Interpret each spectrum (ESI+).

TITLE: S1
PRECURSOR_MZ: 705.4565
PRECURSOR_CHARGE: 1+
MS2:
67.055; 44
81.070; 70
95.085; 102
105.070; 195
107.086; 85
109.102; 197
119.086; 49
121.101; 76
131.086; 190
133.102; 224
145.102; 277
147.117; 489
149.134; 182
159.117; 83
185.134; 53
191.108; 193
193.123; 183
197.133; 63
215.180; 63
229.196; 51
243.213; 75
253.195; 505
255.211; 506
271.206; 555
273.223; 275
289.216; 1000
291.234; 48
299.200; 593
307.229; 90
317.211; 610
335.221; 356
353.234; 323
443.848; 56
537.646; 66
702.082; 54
Best ion formula, uncertain: C40H65O10+. (p = 0.78). Elutes at 3.6 min.
Assigned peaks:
335.221 C20H31O4+
317.211 C20H29O3+
299.200 C20H27O2+
289.216 C19H29O2+
273.223 C19H29O+
271.206 C19H27O+
255.211 C19H27+
253.195 C19H25+
229.196 C17H25+
215.180 C16H23+
197.133 C15H17+
193.123 C12H17O2+
191.108 C12H15O2+
159.117 C12H15+
149.134 C11H17+
147.117 C11H15+
145.102 C11H13+
133.102 C10H13+
131.086 C10H11+
121.101 C9H13+
119.086 C9H11+
109.102 C8H13+
107.086 C8H11+
105.070 C8H9+
95.085 C7H11+
81.070 C6H9+
67.055 C5H7+

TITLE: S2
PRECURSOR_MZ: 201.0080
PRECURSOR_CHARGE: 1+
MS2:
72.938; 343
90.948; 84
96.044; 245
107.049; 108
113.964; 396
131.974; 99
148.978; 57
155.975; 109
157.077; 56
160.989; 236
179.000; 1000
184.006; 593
Likely iron adduct ion: FeC6H11NO3+. (p = 0.96). Elutes at 1.1 min.

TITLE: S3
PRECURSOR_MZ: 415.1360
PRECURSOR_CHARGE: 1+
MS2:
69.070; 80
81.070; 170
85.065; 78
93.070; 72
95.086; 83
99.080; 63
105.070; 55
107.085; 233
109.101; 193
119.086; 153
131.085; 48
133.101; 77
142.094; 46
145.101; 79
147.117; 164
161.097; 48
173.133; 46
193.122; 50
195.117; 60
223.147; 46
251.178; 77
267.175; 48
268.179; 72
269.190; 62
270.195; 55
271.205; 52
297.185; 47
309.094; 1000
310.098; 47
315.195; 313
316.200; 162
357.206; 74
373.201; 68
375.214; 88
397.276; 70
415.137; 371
Best ion formula, uncertain: C20H24NaO8+. (p = 0.77). Elutes at 3.6 min.
Assigned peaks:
415.137 C20H24NaO8+ (precursor)
309.094 C13H18NaO7+
195.117 C15H15+
193.122 C12H17O2+
173.133 C13H17+
161.097 C11H13O+
147.117 C11H15+
145.101 C11H13+
133.101 C10H13+
131.085 C10H11+
119.086 C9H11+
109.101 C8H13+
107.085 C8H11+
105.070 C8H9+
99.080 C6H11O+
95.086 C7H11+
93.070 C7H9+
85.065 C5H9O+
81.070 C6H9+
69.070 C5H9+

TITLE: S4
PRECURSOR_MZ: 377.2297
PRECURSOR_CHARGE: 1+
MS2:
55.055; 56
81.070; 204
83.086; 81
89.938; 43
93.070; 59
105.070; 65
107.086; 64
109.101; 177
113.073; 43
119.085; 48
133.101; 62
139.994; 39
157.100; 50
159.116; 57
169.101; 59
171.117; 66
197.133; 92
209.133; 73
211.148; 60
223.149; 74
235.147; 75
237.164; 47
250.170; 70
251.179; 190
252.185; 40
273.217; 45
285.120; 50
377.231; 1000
Best ion formula, uncertain: C20H34NaO5+. (p = 0.55). Elutes at 3.4 min.
Assigned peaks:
377.231 C20H34NaO5+ (precursor)
251.179 C19H23+
237.164 C18H21+
235.147 C18H19+
223.149 C17H19+
197.133 C15H17+
171.117 C13H15+
169.101 C13H13+
159.116 C12H15+
133.101 C10H13+
119.085 C9H11+
109.101 C8H13+
107.086 C8H11+
105.070 C8H9+
93.070 C7H9+
83.086 C6H11+
81.070 C6H9+
55.055 C4H7+

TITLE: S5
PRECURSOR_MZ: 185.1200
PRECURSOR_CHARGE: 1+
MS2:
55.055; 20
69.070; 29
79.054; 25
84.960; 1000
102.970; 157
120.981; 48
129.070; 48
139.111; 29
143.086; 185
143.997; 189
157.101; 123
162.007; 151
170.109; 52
Low-mass fragments fit 157.101 C12H13+, 143.086 C11H11+. Elutes at 3.7 min.

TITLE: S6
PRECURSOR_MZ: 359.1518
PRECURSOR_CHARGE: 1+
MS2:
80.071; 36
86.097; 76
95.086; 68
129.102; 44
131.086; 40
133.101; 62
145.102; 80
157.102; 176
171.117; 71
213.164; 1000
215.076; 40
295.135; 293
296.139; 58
Low-mass fragments fit 171.117 C13H15+, 157.102 C12H13+, 145.102 C11H13+, 133.101 C10H13+, 95.086 C7H11+, 86.097 C5H12N+. Formula candidates: C19H24N2O3P+ 0.15. Elutes at 2.5 min.

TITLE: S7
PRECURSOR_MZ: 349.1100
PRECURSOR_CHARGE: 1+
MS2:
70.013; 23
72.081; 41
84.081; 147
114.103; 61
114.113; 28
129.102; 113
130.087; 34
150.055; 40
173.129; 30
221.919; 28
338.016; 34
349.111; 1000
Low-mass fragments fit 130.087 C6H12NO2+, 129.102 C6H13N2O+, 84.081 C5H10N+, 72.081 C4H10N+. Formula candidates: C10H17N6O8+ 0.13. Elutes at 0.3 min.

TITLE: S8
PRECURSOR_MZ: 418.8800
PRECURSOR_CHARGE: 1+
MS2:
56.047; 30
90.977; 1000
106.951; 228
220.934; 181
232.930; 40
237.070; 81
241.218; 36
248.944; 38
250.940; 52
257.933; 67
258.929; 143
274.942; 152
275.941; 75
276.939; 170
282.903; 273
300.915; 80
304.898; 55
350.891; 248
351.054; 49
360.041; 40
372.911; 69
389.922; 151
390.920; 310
Reads as inorganic or metal-containing ion. (p = 0.65). Elutes at 0.2 min.

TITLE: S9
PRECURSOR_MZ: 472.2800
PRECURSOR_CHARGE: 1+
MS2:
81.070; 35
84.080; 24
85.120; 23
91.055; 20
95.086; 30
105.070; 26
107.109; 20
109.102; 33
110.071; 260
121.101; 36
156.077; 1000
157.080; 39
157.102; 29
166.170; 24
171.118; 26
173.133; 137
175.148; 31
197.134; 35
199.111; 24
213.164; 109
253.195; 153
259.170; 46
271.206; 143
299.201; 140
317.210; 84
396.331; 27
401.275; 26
Best ion formula, uncertain: C26H38N3O5+. (p = 0.70). Elutes at 3.5 min.
Assigned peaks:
317.210 C20H29O3+
299.201 C20H27O2+
271.206 C19H27O+
259.170 C17H23O2+
253.195 C19H25+
213.164 C16H21+
173.133 C13H17+
156.077 C6H10N3O2+
110.071 C5H8N3+

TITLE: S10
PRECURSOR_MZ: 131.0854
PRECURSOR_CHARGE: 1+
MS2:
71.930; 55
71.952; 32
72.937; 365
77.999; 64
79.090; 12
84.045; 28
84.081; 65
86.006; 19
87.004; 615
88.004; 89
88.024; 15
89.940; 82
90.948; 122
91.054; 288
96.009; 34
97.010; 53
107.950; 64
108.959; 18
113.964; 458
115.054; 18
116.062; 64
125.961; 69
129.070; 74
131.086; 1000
Low-mass fragments fit 129.070 C10H9+, 91.054 C7H7+. Elutes at 3.7 min.

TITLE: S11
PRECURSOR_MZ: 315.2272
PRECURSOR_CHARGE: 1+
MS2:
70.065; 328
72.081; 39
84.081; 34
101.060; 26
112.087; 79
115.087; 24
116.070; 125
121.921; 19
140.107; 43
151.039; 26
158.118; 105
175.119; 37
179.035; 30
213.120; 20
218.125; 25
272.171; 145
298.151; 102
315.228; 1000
Low-mass fragments fit 158.118 C8H16NO2+, 140.107 C8H14NO+, 116.070 C5H10NO2+, 115.087 C5H11N2O+, 112.087 C5H10N3+, 101.060 C5H9O2+, 84.081 C5H10N+, 72.081 C4H10N+, 70.065 C4H8N+. Elutes at 0.4 min.

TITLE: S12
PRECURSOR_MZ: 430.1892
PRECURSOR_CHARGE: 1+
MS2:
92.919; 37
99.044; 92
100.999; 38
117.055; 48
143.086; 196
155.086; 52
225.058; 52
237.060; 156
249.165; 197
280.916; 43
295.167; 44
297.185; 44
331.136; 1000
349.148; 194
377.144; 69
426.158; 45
Best ion formula, uncertain: C20H32NO7S+. (p = 0.74). Elutes at 2.7 min.
Assigned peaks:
377.144 C20H25O5S+
349.148 C19H25O4S+
331.136 C19H23O3S+
249.165 C19H21+
155.086 C12H11+
143.086 C11H11+
117.055 C5H9O3+
99.044 C5H7O2+

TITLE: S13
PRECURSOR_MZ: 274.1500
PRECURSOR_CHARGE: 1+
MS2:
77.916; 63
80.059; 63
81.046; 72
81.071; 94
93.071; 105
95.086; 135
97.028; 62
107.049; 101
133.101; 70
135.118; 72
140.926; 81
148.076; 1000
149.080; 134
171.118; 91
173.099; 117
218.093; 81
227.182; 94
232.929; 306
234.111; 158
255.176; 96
Unassigned. Elutes at 3.0 min.

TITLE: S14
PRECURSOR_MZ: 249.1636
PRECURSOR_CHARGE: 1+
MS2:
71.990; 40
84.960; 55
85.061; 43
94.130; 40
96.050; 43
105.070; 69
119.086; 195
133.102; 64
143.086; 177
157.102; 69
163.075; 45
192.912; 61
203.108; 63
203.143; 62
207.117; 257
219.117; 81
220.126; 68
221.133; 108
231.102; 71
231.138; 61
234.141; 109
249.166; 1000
Precursor loses C2H4 to 221.133, C3H6 to 207.117. Formula candidates: C19H21+ 0.93. Under C19H21+: fragment formulas: 221.133 C17H17+, 219.117 C17H15+, 207.117 C16H15+, 157.102 C12H13+, 143.086 C11H11+, 133.102 C10H13+, 119.086 C9H11+, 105.070 C8H9+. Elutes at 3.0 min.

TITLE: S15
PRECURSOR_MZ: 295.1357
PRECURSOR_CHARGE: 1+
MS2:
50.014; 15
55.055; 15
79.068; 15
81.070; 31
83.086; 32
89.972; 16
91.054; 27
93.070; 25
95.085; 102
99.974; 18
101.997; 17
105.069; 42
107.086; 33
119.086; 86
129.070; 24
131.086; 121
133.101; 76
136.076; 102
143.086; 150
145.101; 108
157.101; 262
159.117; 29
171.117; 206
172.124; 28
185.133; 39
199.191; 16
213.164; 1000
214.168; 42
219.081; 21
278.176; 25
Best ion formula, uncertain: C16H23O3S+. (p = 0.81). Elutes at 2.5 min.
Assigned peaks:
213.164 C16H21+
171.117 C13H15+
157.101 C12H13+
145.101 C11H13+
143.086 C11H11+
133.101 C10H13+
131.086 C10H11+
119.086 C9H11+
105.069 C8H9+
95.085 C7H11+

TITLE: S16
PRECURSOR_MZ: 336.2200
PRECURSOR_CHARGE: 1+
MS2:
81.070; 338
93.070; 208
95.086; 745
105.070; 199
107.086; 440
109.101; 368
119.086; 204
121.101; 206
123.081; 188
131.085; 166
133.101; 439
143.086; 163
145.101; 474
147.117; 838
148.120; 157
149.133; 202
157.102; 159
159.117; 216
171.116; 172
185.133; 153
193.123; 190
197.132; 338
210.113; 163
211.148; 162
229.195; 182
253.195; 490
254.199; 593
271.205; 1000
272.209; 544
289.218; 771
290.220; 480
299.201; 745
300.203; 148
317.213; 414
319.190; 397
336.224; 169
Low-mass fragments fit 171.116 C13H15+, 159.117 C12H15+, 149.133 C11H17+, 147.117 C11H15+, 145.101 C11H13+, 143.086 C11H11+, 133.101 C10H13+, 131.085 C10H11+, 123.081 C8H11O+, 121.101 C9H13+, 119.086 C9H11+, 109.101 C8H13+, 107.086 C8H11+, 105.070 C8H9+, 95.086 C7H11+, 93.070 C7H9+, 81.070 C6H9+. Elutes at 3.6 min.

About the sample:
Sample origin: Rattus norvegicus
Acquired on: Q Exactive
Preparation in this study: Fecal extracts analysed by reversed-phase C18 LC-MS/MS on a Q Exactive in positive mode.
Material: feces
Setting: chronic disruption of rhythms
Treatment: control diet
Data set: ONR Primary - Rat - fecal
